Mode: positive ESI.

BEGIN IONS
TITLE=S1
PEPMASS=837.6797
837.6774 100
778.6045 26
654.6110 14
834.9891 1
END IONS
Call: Likely the lipid SM 42:1;O2 (C47H95N2O6P, [M+Na]+). Estimated probability 0.84. RT 494 s.
Peaks:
  778.6045 = C44H86NNaO6P+ loss of C3H9N
  837.6774 = C47H95N2NaO6P+ (precursor)

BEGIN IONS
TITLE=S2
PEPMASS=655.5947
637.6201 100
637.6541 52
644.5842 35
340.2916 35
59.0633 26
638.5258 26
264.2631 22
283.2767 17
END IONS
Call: Best ion formula, uncertain: C39H79N2O5+. This scan alone may not settle the call. RT 509 s.

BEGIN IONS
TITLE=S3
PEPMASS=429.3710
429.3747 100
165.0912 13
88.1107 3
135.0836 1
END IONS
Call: Best ion formula, uncertain: C29H49O2+. Estimated probability 0.90. RT 511 s.
Peaks:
  165.0912 = C10H13O2+
  429.3747 = C29H49O2+ (precursor)

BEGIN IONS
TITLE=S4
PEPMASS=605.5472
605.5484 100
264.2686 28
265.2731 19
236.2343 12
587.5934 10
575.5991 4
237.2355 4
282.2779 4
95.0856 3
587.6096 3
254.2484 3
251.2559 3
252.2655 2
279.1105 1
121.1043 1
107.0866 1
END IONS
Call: Best ion formula, uncertain: C39H73O4+. Another ion of the same compound would help confirm this. RT 511 s.

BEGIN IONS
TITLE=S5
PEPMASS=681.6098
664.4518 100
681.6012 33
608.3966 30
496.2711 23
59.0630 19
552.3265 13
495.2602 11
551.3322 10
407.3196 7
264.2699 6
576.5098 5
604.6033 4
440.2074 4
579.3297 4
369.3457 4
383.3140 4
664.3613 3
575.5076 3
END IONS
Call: Composition C41H81N2O5+; not identified further. Another ion of the same compound would help confirm this. Much of the strong signal is not assigned to this ion. RT 512 s.

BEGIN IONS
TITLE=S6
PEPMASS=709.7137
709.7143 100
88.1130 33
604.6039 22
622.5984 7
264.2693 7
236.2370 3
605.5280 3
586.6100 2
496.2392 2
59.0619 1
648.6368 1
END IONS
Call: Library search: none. Candidate ion formulas, none certain: C45H93N2O3+ (score 0.12, explains 57%). Fragments with one fitting formula: 88.1130 C5H14N+. RT 512 s.

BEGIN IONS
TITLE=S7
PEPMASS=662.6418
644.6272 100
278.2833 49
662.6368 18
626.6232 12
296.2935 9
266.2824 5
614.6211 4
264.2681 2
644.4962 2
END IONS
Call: Composition C43H84NO3+; not identified further. RT 519 s.

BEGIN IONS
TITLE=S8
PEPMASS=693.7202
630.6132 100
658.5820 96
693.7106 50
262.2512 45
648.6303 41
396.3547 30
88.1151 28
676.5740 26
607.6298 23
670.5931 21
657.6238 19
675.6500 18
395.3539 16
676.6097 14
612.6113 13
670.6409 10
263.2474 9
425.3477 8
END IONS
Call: Likely inorganic or metal-containing ion. This scan alone may not settle the call. Estimated probability 0.78. RT 519 s.

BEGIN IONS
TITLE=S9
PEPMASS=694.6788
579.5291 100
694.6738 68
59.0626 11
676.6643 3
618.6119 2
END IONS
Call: Likely inorganic or metal-containing ion. Estimated probability 0.80. RT 522 s.

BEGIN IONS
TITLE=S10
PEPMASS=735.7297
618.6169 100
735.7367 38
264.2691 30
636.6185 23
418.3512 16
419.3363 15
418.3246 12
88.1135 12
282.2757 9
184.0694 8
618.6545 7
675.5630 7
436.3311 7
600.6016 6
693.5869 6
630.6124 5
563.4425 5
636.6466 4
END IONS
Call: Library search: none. Candidate ion formulas, none certain: C47H95N2O3+ (score 0.26, explains 39%). RT 522 s.

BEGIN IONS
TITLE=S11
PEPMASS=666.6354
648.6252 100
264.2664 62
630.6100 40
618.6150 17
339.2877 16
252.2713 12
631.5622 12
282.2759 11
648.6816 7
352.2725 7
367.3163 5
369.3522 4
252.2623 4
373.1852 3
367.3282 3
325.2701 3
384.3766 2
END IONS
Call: Likely the lipid Cer 42:1;O3 (C42H83NO4, [M+H]+). This scan alone may not settle the call. Estimated probability 0.74. RT 524 s.
Peaks:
  264.2664 = C18H34N+
  339.2877 = C21H39O3+
  618.6150 = C41H80NO2+ loss of CH4O2
  648.6252 = C42H82NO3+ loss of H2O

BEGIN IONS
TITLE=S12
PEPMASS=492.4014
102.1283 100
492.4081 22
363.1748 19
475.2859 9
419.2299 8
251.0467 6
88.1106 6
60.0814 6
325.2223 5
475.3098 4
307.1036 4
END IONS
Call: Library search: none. Candidate ion formulas, none certain: C30H54NO4+ (score 0.38, explains 42%). Fragments with one fitting formula: 102.1283 C6H16N+, 60.0814 C3H10N+. RT 526 s.

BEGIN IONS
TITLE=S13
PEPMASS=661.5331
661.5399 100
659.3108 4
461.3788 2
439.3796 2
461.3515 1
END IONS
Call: Best ion formula, uncertain: C39H74NaO6+. This scan alone may not settle the call. RT 526 s.

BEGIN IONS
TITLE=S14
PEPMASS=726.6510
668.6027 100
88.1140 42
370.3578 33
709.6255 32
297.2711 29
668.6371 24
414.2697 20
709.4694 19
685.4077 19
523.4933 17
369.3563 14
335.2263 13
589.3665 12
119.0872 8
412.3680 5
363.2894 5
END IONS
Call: Best ion formula, uncertain: C44H88NO6+. This scan alone may not settle the call. RT 527 s.

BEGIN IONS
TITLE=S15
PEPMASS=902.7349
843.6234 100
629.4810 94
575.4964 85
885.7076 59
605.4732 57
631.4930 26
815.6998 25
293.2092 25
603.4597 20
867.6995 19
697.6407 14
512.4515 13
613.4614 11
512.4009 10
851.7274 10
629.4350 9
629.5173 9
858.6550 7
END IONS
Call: Composition C55H100NO8+; not identified further. RT 528 s.

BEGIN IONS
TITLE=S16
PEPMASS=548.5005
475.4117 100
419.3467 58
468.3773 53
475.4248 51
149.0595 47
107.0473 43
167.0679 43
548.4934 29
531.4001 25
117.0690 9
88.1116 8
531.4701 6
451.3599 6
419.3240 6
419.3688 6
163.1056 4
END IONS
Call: Composition C35H66NO3+; not identified further. This scan alone may not settle the call. RT 529 s.

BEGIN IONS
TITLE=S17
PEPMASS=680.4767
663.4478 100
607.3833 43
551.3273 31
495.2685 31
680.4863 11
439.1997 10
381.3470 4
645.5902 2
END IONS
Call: [M+NH4]+ of C42H63O4P; probably Tris(2,4-di-tert-butylphenyl)phosphate, CC(C)(C)c1ccc(OP(=O)(Oc2ccc(C(C)(C)C)cc2C(C)(C)C)Oc2ccc(C(C)(C)C)cc2C(C)(C)C)c(C(C)(C)C)c1 or a near isomer. Class: Organic phosphoric acids and derivatives. Estimated probability 0.78. RT 529 s.
Candidates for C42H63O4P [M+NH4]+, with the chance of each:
  Tris(2,4-di-tert-butylphenyl)phosphate, CC(C)(C)c1ccc(OP(=O)(Oc2ccc(C(C)(C)C)cc2C(C)(C)C)Oc2ccc(C(C)(C)C)cc2C(C)(C)C)c(C(C)(C)C)c1 39%
  tris(3,5-ditert-butylphenyl) phosphate, CC(C)(C)c1cc(OP(=O)(Oc2cc(C(C)(C)C)cc(C(C)(C)C)c2)Oc2cc(C(C)(C)C)cc(C(C)(C)C)c2)cc(C(C)(C)C)c1 4%
  other 57%
Peaks:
  439.1997 = C26H32O4P+
  551.3273 = C34H48O4P+
  663.4478 = C42H64O4P+ loss of NH3
  680.4863 = C42H67NO4P+ (precursor)

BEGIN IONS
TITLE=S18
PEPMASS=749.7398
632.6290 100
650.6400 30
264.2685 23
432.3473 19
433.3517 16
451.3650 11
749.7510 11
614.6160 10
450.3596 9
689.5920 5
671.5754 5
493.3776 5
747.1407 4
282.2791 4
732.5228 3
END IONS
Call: Likely the lipid Cer 48:2;O2 (C48H93NO3, [M+NH4]+). This scan alone may not settle the call. Estimated probability 0.79. RT 535 s.
Peaks:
  264.2685 = C18H34N+
  632.6290 = C42H82NO2+
  650.6400 = C42H84NO3+ loss of C6H13N
  749.7510 = C48H97N2O3+ (precursor)

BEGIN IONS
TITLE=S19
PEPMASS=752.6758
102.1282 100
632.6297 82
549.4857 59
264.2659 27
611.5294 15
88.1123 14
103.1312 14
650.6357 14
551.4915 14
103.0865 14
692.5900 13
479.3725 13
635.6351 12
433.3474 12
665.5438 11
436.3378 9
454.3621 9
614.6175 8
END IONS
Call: Best ion formula, uncertain: C46H90NO6+. Estimated probability 0.70. RT 535 s.
Peaks:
  88.1123 = C5H14N+
  102.1282 = C6H16N+
  549.4857 = C35H65O4+
  632.6297 = C42H82NO2+
  692.5900 = C43H80O6+•

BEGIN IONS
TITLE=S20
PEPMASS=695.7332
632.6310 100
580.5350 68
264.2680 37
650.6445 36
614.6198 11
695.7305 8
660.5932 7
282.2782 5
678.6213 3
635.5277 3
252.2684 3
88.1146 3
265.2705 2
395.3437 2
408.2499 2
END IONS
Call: Likely inorganic or metal-containing ion. Estimated probability 0.80. RT 536 s.

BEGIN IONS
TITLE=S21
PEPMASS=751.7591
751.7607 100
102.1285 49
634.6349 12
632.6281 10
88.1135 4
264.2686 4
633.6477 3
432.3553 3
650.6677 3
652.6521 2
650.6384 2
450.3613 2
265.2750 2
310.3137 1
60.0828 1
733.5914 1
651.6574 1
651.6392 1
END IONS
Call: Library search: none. Candidate ion formulas, none certain: C48H99N2O3+ (score 0.15, explains 47%). Fragments with one fitting formula: 102.1285 C6H16N+. RT 537 s.

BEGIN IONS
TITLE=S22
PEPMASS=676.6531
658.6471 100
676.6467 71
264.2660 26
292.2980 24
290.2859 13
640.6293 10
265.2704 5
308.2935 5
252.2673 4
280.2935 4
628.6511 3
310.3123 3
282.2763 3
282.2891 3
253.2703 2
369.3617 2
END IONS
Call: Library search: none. Candidate ion formulas, none certain: C44H86NO3+ (score 0.25, explains 49%). Mass differences fit H2O to 658.6471. RT 539 s.

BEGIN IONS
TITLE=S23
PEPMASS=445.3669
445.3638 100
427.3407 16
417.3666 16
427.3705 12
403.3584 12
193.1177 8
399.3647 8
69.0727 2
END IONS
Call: Best ion formula, uncertain: C29H49O3+. This scan alone may not settle the call. RT 549 s.

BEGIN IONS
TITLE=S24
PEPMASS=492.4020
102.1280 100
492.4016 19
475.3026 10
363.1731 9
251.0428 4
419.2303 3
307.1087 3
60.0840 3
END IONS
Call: Best ion formula, uncertain: C30H54NO4+. This scan alone may not settle the call. Estimated probability 0.79. RT 549 s.

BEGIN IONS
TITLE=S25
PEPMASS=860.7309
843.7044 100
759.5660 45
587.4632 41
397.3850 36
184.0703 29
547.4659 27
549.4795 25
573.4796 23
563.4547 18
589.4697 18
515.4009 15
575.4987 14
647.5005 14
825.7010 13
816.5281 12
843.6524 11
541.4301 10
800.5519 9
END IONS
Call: Composition C53H98NO7+; not identified further. This scan alone may not settle the call. RT 553 s.

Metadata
Species: Homo sapiens
Study design: Plasma lipidomics of patients with metabolic syndrome across several clinic visits, compared with control subjects. Pooled plasma, experiment pools and lipid standards serve as quality controls.
Time: visit 3
Material: plasma
Clinical group: metabolic syndrome
Project: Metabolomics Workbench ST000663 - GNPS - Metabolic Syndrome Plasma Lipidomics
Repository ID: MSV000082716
